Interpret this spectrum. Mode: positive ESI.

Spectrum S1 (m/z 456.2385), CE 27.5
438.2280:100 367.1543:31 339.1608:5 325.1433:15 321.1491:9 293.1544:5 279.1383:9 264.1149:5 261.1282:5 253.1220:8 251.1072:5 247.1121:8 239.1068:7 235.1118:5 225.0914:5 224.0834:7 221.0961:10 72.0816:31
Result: Likely formula C26H33NO6 ([M+H]+, ion C26H34NO6+).
Annotated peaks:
72.0816 = C4H10N+
221.0961 = C16H13O+
225.0914 = C15H13O2+
235.1118 = C17H15O+
239.1068 = C16H15O2+
247.1121 = C18H15O+
251.1072 = C17H15O2+
253.1220 = C17H17O2+
261.1282 = C19H17O+
279.1383 = C19H19O2+
293.1544 = C20H21O2+
321.1491 = C21H21O3+
325.1433 = C20H21O4+
339.1608 = C21H23O4+
367.1543 = C22H23O5+
438.2280 = C26H32NO5+

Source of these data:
Source given for the study: Zanthoxylum armatum
Mass spectrometer: Q Exactive
Project: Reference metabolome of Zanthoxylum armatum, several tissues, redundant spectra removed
